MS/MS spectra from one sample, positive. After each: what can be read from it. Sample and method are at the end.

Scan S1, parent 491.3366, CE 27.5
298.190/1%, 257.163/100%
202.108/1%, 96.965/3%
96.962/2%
Best ion formula, uncertain: C28H44N4NaO2+. Observed at 56 s.

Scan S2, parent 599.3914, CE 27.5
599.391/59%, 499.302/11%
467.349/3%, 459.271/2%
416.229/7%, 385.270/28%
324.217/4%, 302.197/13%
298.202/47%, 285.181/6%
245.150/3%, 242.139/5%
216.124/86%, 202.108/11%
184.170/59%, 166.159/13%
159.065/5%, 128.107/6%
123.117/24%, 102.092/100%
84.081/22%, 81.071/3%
Small ions: 123.117 C9H15+, 102.092 C5H12NO+, 84.081 C5H10N+. Ranked ion formulas (unconfirmed): C31H55N2O9+, score 0.74. Observed at 57 s.

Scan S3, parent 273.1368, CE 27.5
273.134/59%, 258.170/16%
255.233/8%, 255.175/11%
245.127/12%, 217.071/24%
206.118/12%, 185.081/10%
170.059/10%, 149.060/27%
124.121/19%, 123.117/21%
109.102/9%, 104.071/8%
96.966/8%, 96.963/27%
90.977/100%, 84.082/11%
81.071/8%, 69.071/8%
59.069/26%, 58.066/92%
Small ions: 123.117 C9H15+, 109.102 C8H13+, 84.082 C5H10N+. Observed at 57 s.

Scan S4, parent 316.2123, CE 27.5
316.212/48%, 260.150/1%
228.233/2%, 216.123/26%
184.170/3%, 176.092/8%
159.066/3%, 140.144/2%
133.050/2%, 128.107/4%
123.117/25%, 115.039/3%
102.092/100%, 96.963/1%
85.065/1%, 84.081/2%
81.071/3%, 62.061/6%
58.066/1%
[M+H]+ of C16H29NO5; best candidate, uncertain: COC(=O)CCC(=O)OCCN1C(C)(C)CC(O)CC1(C)C. Likely class: Fatty Acyls. Observed at 57 s.
Candidates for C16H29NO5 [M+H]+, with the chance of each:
- COC(=O)CCC(=O)OCCN1C(C)(C)CC(O)CC1(C)C 61%
- C=C(CC(=O)OC)OOCCN1C(C)(C)CC(O)CC1(C)C 7%
- COC(=O)CCC(=O)OCCN1C(C)(C)CCC(O)C1(C)C 5%
- not listed 27%

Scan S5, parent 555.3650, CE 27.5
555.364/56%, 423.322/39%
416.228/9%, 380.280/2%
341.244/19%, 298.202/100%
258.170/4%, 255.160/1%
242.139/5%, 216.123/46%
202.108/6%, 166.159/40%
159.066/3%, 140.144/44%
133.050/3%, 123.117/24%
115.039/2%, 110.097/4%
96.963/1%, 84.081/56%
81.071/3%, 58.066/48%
Losses from the precursor: C5H8O4 to 423.322. Ion C29H51N2O8+, likely [M+H]+ of C29H50N2O8; structure open. Observed at 57 s.

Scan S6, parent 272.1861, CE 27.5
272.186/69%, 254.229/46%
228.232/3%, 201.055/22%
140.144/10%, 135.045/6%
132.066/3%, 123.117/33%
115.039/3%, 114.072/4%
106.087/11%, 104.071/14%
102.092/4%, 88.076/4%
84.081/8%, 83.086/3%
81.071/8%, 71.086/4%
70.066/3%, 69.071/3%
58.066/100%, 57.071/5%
Losses from the precursor: C5H8O4 to 140.144. Ion C14H26NO4+, likely [M+H]+ of C14H25NO4; structure open. Observed at 58 s.
Candidates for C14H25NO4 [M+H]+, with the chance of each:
- CC1(C)CC(OC(=O)CCCC(=O)O)CC(C)(C)N1 48%
- COC(=O)CCC(=O)OC1CC(C)(C)NC(C)(C)C1 8%
- CC(CC(=O)OC1CC(C)(C)NC(C)(C)C1)C(=O)O 3%
- not listed 41%

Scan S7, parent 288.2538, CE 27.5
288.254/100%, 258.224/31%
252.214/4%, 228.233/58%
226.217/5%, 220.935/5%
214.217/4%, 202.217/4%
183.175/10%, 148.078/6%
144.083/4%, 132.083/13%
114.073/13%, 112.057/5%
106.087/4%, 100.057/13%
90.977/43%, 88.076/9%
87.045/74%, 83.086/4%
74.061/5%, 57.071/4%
Losses from the precursor: C2H4O2 to 228.233. Ion C16H34NO3+, likely [M+H]+ of C16H33NO3; structure open. Observed at 60 s.

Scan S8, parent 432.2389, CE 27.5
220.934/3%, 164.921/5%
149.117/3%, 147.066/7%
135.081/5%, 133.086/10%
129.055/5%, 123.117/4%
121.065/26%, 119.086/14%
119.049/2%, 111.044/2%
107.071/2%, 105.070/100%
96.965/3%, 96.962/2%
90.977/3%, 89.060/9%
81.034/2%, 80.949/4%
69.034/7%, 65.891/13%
Ion C24H34NO6+, likely [M+NH4]+ of C24H30O6; structure open. Observed at 63 s.
Candidates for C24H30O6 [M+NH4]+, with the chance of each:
- Cc1ccc(C2OC3COC(c4ccc(C(C)C)cc4)OC3C(C(O)CO)O2)cc1 (in silico) 11%
- not listed 89%

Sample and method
Source: Homo sapiens
Acquired on: Thermo Q Exactive Orbitrap
Study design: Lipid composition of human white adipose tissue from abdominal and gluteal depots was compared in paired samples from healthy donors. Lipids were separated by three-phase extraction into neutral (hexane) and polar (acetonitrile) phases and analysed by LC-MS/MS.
Sample: extract: acetonitrile phase (polar lipids); clinical group: healthy; material: adipose tissue; chromatography: Reversed phase; Thermo Accucore C18 (150 x 2.1mm,2.6um); sample source: Gluteal WAT
Data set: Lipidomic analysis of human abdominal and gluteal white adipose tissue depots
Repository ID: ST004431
